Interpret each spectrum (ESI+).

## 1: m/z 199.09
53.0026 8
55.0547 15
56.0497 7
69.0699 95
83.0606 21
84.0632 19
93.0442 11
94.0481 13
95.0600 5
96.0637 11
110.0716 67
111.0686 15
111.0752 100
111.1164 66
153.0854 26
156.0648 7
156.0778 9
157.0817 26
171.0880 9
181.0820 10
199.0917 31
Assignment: The ion is C8H12N3O3+. The selected precursor is its M+1 isotope peak. RT 559 s.

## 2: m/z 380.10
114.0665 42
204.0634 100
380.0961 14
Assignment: Low-mass fragments fit 114.0665 C4H8N3O+. RT 550 s.

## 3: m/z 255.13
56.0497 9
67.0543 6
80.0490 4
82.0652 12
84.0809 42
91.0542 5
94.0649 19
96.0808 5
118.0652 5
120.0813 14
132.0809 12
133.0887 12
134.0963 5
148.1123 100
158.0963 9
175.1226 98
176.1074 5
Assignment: Low-mass fragments fit 84.0809 C5H10N+, 82.0652 C5H8N+, 67.0543 C5H7+, 56.0497 C3H6N+. Often a marker: 84.0809 (lysine or pipecolate immonium); isomers are possible. RT 549 s.

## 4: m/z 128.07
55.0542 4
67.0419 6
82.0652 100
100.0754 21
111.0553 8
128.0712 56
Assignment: Low-mass fragments fit 100.0754 C5H10NO+, 82.0652 C5H8N+. RT 559 s.

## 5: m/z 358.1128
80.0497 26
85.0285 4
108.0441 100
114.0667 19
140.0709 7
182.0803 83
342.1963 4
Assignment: Low-mass fragments fit 140.0709 C7H10NO2+, 108.0441 C6H6NO+, 80.0497 C5H6N+. RT 551 s.

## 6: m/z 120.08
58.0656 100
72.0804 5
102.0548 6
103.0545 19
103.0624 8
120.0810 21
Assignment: Low-mass fragments fit 103.0545 C8H7+, 58.0656 C3H8N+. RT 550 s.

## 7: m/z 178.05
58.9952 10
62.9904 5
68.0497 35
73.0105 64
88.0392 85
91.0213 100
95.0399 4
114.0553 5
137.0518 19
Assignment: Low-mass fragments fit 68.0497 C4H6N+. RT 538 s.

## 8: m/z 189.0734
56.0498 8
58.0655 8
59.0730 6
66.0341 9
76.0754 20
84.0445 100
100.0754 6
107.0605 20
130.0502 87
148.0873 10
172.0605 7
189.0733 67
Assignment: Low-mass fragments fit 130.0502 C5H8NO3+, 107.0605 C6H7N2+, 84.0445 C4H6NO+, 66.0341 C4H4N+, 58.0655 C3H8N+, 56.0498 C3H6N+. Often a marker: 84.0445 (glutamate or glutamine fragment); isomers are possible. RT 554 s.

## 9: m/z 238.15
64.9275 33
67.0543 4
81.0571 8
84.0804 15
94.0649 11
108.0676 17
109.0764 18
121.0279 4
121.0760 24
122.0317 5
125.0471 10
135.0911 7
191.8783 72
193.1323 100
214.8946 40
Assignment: No confident match or formula. RT 548 s.

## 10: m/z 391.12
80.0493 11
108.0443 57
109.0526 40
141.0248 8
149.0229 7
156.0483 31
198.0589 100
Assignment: Low-mass fragments fit 149.0229 C8H5O3+, 108.0443 C6H6NO+, 80.0493 C5H6N+. RT 541 s.

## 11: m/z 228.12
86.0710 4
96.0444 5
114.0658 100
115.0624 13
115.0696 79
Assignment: No confident match or formula. RT 558 s.

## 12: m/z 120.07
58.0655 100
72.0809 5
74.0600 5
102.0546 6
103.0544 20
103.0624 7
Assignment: Low-mass fragments fit 72.0809 C4H10N+, 58.0655 C3H8N+. RT 548 s.

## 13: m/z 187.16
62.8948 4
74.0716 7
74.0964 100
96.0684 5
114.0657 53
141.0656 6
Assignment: No annotation. RT 537 s.

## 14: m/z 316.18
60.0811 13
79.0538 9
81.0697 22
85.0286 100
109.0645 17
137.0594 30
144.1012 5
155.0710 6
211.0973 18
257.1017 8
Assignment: Low-mass fragments fit 109.0645 C7H9O+, 85.0286 C4H5O2+, 81.0697 C6H9+, 79.0538 C6H7+, 60.0811 C3H10N+. Often a marker: 85.0286 (the acylcarnitine marker); isomers are possible. RT 559 s.

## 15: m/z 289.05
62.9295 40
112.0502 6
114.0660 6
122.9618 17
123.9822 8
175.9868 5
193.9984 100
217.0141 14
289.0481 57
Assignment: No confident match or formula. RT 543 s.

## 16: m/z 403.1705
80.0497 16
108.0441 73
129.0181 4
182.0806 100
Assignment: Low-mass fragments fit 108.0441 C6H6NO+, 80.0497 C5H6N+. RT 552 s.

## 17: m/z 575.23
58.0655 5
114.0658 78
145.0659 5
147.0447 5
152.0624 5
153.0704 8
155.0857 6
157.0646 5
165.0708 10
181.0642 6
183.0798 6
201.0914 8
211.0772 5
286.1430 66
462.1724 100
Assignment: Low-mass fragments fit 155.0857 C12H11+, 153.0704 C12H9+, 114.0658 C4H8N3O+. RT 544 s.

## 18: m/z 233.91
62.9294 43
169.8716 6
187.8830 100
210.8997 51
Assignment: Reads as inorganic or metal-containing ion. (p = 0.80). RT 552 s.

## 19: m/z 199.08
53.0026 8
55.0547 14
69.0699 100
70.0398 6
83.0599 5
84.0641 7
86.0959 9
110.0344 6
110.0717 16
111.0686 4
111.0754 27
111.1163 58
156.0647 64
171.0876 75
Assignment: Low-mass fragments fit 111.1163 C8H15+, 70.0398 C2H4N3+, 69.0699 C5H9+, 55.0547 C4H7+. RT 550 s.

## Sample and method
Source: Homo sapiens
MS platform: Q Exactive
Study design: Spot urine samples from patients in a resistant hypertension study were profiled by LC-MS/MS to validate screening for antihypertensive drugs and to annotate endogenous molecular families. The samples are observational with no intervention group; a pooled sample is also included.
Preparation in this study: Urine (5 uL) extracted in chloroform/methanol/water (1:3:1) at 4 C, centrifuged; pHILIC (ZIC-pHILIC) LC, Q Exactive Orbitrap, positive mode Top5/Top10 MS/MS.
Extract: chloroform/methanol/water (1:3:1)
Clinical group: resistant hypertension patients
Method: pHILIC, Q Exactive, positive mode MS/MS
Material: urine
Smoking: NonSmoker
Project: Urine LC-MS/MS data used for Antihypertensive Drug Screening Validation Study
